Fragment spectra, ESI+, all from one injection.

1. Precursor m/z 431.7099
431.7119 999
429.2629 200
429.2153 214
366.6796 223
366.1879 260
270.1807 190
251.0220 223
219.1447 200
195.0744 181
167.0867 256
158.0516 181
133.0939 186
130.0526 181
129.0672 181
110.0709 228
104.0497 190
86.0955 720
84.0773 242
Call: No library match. No formula scored well. Low-mass fragments fit 104.0497 C7H6N+, 86.0955 C5H12N+. Eluted at 4.0 min.

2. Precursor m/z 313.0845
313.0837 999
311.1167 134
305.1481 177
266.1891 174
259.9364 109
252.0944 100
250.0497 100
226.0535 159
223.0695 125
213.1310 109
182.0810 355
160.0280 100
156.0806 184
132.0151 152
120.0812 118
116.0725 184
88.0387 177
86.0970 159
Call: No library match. No formula scored well. Low-mass fragments fit 156.0806 C11H10N+, 88.0387 C3H6NO2+, 86.0970 C5H12N+. Eluted at 4.0 min.

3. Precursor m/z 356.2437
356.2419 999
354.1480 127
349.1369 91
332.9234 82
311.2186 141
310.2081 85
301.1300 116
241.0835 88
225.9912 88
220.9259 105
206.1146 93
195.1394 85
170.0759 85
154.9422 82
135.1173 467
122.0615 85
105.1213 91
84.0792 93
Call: Tentative composition C19H34NO5+. A better scan would help confirm this. Eluted at 4.7 min.

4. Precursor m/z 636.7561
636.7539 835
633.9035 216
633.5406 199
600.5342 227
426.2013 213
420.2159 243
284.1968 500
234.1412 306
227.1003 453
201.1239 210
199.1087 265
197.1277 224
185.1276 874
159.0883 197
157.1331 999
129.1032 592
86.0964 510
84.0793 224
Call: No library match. No formula scored well. Low-mass fragments fit 157.1331 C8H17N2O+, 86.0964 C5H12N+. Eluted at 5.0 min.

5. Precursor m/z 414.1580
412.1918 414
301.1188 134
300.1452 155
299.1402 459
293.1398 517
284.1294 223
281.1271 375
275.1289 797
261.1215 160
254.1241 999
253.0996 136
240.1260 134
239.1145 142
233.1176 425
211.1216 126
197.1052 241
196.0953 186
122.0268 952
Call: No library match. No formula scored well. Eluted at 5.2 min.

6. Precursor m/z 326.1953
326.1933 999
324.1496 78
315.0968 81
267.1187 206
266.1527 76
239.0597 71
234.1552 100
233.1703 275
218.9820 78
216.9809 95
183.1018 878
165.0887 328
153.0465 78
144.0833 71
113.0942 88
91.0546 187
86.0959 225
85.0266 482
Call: Tentative composition C17H28NO5+. Eluted at 5.5 min.

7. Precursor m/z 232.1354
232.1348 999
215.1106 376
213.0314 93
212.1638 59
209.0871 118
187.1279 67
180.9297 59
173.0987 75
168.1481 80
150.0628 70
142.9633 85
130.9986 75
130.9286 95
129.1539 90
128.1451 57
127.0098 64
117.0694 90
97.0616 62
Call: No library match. No formula scored well. Low-mass fragments fit 168.1481 C9H18N3+. Eluted at 5.5 min.

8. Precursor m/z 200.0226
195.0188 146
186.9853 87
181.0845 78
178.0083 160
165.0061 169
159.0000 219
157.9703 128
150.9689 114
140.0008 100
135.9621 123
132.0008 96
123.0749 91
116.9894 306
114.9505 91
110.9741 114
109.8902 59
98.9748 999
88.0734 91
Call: Reads as calcium adduct ion (CaC6H10NO4+). A better scan would help confirm this. (p = 0.95). Eluted at 5.6 min.

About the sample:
Organism: Mus musculus
Acquired on: maXis
Dataset: CalTech murine model autism study
Keywords: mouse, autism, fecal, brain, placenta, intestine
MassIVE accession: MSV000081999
